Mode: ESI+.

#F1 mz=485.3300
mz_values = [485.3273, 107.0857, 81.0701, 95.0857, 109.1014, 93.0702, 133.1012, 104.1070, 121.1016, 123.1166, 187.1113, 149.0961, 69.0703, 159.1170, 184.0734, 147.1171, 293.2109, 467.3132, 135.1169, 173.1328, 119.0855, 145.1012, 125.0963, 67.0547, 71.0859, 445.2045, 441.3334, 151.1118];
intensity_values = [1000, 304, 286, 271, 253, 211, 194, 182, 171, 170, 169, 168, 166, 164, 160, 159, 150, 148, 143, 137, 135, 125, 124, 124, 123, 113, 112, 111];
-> Low-mass fragments fit 133.1012 C10H13+, 121.1016 C9H13+, 109.1014 C8H13+, 107.0857 C8H11+, 104.1070 C5H14NO+, 95.0857 C7H11+, 93.0702 C7H9+, 81.0701 C6H9+. Commonly read as 104.1070 (choline), though other structures fit. tR 5.0 min.

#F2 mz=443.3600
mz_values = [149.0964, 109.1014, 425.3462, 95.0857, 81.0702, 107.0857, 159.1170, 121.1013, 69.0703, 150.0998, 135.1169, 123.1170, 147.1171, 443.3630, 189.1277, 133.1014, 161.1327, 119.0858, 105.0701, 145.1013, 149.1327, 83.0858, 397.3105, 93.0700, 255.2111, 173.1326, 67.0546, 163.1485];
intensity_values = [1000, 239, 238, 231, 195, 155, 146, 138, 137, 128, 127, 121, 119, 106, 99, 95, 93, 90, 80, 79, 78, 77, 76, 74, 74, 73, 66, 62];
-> Candidate ion formulas, none certain: C23H47N4O4+ 0.83. If right, neutral C23H46N4O4, [M+H]+. Under C23H47N4O4+: fragments: 149.0964 C10H13O+, 109.1014 C8H13+. tR 5.0 min.

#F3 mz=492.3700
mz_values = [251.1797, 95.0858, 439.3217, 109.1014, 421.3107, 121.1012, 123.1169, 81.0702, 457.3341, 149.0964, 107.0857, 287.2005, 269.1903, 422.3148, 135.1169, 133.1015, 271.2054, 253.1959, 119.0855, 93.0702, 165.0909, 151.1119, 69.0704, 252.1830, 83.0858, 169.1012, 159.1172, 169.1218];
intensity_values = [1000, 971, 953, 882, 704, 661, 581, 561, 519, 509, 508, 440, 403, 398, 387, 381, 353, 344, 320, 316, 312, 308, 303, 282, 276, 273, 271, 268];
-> Mass differences fit H2O + NH3 to 457.3341. Peaks explained: 439.3217 C29H43O3+, 251.1797 C19H23+, 109.1014 C8H13+, 95.0858 C7H11+. Best ion formula, uncertain: C29H50NO5+. (p = 0.70). tR 5.0 min.

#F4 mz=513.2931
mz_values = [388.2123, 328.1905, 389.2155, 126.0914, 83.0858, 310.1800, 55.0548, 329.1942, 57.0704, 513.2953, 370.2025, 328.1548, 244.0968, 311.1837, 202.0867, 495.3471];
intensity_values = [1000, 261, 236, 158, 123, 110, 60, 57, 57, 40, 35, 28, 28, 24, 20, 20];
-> Assigned ions: 388.2123 C22H30NO5+, 328.1905 C20H26NO3+, 126.0914 C7H12NO+. C29H41N2O6+; most likely C29H40N2O6 as [M+H]+. No structure assigned. (p = 0.82). tR 5.0 min.

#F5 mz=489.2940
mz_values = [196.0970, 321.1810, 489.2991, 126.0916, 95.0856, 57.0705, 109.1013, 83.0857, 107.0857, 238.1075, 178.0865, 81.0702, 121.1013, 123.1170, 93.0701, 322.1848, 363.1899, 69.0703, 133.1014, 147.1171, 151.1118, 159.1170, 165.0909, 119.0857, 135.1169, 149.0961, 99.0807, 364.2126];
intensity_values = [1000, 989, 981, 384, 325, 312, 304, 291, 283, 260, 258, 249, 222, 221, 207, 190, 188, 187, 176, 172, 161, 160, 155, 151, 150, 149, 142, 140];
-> Low-mass fragments fit 123.1170 C9H15+, 121.1013 C9H13+, 109.1013 C8H13+, 107.0857 C8H11+, 95.0856 C7H11+, 83.0857 C6H11+, 81.0702 C6H9+, 57.0705 C4H9+. tR 5.0 min.

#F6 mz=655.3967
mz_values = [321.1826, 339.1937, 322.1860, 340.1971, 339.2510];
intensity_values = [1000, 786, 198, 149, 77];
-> Fragments: 339.2510 C18H36NaO4+, 321.1826 C20H26NaO2+. Best ion formula, uncertain: C40H56NaO6+. (p = 0.75). tR 5.0 min.

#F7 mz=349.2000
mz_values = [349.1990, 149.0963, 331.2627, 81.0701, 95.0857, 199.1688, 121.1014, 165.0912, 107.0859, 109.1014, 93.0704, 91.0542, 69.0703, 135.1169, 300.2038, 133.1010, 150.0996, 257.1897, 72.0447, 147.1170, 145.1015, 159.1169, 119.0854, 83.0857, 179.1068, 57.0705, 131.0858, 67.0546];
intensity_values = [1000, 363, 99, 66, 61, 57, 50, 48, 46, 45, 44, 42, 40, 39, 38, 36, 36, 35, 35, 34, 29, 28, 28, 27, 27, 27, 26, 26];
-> Peaks explained: 199.1688 C12H23O2+, 165.0912 C10H13O2+, 149.0963 C10H13O+, 121.1014 C9H13+, 95.0857 C7H11+, 81.0701 C6H9+. C20H29O5+; most likely C20H28O5 as [M+H]+. No structure assigned. (p = 0.76). tR 5.1 min.

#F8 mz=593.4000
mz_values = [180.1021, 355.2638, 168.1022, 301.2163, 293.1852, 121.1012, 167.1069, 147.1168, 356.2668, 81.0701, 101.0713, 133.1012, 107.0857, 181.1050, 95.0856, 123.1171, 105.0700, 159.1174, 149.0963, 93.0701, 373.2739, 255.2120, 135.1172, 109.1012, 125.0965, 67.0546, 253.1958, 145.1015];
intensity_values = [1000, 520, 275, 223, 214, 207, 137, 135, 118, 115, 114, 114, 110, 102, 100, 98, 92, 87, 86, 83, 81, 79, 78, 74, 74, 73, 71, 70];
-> Low-mass fragments fit 147.1168 C11H15+, 133.1012 C10H13+, 123.1171 C9H15+, 121.1012 C9H13+, 107.0857 C8H11+, 101.0713 C4H9N2O+, 95.0856 C7H11+, 81.0701 C6H9+. tR 5.1 min.

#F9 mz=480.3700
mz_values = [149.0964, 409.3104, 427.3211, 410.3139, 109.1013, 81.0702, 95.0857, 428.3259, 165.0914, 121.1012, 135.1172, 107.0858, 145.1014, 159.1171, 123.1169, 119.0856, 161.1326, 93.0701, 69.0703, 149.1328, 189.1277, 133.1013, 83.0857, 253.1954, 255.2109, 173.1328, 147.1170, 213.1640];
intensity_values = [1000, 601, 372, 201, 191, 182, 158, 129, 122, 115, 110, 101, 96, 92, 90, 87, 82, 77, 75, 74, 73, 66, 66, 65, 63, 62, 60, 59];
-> C28H50NO5+; most likely C28H46O5 as [M+NH4]+. No structure assigned. A better scan would help confirm this. (p = 0.78). tR 5.1 min.

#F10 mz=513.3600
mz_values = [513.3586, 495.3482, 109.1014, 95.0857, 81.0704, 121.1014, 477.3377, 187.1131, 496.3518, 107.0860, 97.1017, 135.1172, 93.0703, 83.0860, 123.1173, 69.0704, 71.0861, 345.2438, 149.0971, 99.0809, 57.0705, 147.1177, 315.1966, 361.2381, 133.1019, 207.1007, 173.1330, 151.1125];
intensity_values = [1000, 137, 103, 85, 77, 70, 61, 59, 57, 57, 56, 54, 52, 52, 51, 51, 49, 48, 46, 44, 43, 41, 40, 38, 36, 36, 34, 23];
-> Mass differences fit H2O to 495.3482, 2 H2O to 477.3377. Best ion formula, uncertain: C32H49O5+. A better scan would help confirm this. (p = 0.69). tR 5.1 min.
Structure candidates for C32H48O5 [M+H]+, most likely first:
- AKBA, CC(=O)OC1CCC2(C)C(CCC3(C)C2C(=O)C=C2C4C(C)C(C)CCC4(C)CCC23C)C1(C)C(=O)O, p=0.22
- something else, p=0.78

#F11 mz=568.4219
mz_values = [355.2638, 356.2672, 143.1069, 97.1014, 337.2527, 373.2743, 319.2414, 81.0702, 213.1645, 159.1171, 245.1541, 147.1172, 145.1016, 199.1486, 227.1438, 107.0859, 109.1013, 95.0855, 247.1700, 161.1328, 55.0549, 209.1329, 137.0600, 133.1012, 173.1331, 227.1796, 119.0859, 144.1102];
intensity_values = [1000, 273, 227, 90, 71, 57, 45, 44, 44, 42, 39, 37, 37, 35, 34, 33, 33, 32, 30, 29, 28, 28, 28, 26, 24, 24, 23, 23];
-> Fragments: 143.1069 C8H15O2+, 97.1014 C7H13+, 81.0702 C6H9+. C32H58NO7+; most likely C32H54O7 as [M+NH4]+. No structure assigned. Much of the strong signal is not assigned to this ion. tR 5.1 min.

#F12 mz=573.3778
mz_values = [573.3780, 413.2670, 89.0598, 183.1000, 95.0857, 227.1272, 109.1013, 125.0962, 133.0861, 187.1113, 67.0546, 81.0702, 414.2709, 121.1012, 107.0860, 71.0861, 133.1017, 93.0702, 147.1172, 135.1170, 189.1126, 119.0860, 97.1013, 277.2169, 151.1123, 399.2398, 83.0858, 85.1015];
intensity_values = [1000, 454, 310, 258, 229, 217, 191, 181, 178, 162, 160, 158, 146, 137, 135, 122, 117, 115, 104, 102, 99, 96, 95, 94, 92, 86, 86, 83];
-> C32H54NaO7+; most likely C32H54O7 as [M+Na]+. No structure assigned. Another ion of the same compound would help confirm this. (p = 0.73). tR 5.1 min.

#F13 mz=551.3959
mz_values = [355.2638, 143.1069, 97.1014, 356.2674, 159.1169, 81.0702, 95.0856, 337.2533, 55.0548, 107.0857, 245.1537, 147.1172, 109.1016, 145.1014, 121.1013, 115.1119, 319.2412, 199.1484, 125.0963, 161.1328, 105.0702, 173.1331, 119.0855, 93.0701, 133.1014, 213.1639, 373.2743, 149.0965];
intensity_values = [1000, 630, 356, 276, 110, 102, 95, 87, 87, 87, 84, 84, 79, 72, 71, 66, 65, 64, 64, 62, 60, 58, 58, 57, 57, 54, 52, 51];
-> Best ion formula, uncertain: C32H55O7+. Another ion of the same compound would help confirm this. Much of the strong signal is not assigned to this ion. tR 5.1 min.

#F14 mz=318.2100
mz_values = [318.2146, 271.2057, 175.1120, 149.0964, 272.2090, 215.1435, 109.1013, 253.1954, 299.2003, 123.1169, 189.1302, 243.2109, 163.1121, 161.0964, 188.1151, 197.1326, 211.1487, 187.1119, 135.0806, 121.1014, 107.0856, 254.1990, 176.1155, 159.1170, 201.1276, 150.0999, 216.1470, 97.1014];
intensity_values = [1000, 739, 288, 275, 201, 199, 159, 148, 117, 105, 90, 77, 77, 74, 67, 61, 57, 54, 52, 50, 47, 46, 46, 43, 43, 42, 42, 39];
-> Low-mass fragments fit 123.1169 C9H15+, 109.1013 C8H13+, 107.0856 C8H11+, 97.1014 C7H13+. tR 5.1 min.

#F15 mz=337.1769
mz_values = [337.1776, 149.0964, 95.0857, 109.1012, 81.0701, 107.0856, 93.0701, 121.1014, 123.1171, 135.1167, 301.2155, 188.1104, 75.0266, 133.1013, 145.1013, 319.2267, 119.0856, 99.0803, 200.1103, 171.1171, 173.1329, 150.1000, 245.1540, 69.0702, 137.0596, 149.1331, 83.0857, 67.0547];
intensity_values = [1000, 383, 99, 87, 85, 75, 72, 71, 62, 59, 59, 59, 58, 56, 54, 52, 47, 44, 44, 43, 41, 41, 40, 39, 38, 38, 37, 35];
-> Tentatively 4-Oxoretinoic acid, CC(C=CC1=C(C)C(=O)CCC1(C)C)=CC=CC(C)=CC(=O)O or a related isomer (C20H26O3, [M+Na]+). A better scan would help confirm this. (p = 0.51). tR 5.1 min.
Structure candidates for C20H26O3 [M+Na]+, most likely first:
- 4-Oxoretinoic acid, CC(C=CC1=C(C)C(=O)CCC1(C)C)=CC=CC(C)=CC(=O)O, p=0.28
- CC(C)C1=C2C3CC=C(C=O)CC(=O)C3(C)CCC2(C=O)CC1, p=0.04
- Momilactone A, C=CC1(C)CCC2C(=CC3OC(=O)C4(C)C(=O)CCC2(C)C34)C1, p=0.04
- DACP analog of retinoic acid, CC(=O)C1=C(C=CC(C)=CC=CC(C)=CC(=O)O)C(C)(C)CC1, p=0.03
- something else, p=0.61

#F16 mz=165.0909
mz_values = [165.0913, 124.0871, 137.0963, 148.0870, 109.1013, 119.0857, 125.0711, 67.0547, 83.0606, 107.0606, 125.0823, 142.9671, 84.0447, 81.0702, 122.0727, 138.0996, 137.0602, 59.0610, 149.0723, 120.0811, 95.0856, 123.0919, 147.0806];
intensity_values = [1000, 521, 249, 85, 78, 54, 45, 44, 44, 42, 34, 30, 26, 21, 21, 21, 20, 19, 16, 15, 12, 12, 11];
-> Mass differences fit CO to 137.0963, CH2O2 to 119.0857. Fragments: 137.0963 C9H13O+, 119.0857 C9H11+, 109.1013 C8H13+, 67.0547 C5H7+. Ion formula C10H13O2+; adduct and structure open. tR 5.1 min.

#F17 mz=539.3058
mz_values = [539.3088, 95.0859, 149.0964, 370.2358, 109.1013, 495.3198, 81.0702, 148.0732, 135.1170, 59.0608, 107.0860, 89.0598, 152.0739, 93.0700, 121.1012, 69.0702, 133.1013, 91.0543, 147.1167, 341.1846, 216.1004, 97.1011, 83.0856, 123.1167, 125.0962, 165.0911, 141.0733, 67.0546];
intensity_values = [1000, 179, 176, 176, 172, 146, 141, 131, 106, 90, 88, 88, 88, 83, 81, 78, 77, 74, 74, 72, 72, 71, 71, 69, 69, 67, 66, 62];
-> Best ion formula, uncertain: C29H44N2NaO6+. A better scan would help confirm this. (p = 0.61). tR 5.1 min.

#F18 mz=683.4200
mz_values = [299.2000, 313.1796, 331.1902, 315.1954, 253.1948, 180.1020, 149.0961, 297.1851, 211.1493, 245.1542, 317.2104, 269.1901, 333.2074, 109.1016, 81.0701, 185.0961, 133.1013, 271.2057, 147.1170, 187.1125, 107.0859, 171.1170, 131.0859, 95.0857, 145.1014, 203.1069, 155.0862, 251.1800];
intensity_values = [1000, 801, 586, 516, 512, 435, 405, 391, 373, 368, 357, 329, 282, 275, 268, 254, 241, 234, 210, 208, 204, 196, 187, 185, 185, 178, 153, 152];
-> Low-mass fragments fit 171.1170 C13H15+, 147.1170 C11H15+, 133.1013 C10H13+, 131.0859 C10H11+, 109.1016 C8H13+, 107.0859 C8H11+, 95.0857 C7H11+, 81.0701 C6H9+. Candidate ion formulas, none certain: C33H63O14+ 0.28. tR 5.1 min.

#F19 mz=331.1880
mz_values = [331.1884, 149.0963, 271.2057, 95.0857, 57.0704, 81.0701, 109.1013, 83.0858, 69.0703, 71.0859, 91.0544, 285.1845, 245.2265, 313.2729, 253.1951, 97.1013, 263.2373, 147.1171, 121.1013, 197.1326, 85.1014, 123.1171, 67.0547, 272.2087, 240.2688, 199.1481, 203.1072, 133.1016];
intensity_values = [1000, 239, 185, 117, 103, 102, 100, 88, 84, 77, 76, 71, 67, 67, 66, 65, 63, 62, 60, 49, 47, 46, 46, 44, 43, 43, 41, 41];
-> C18H28NaO4+; most likely C18H28O4 as [M+Na]+. No structure assigned. A better scan would help confirm this. (p = 0.71). tR 5.2 min.

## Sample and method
Organism or sample type: Rattus norvegicus
MS platform: Q Exactive
Preparation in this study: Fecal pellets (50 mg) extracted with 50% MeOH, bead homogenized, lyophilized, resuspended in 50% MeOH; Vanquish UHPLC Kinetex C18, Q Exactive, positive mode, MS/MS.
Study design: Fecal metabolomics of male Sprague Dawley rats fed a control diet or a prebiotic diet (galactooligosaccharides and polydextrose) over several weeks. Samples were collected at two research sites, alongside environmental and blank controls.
Material: feces
Title: ONR RatStudy
Repository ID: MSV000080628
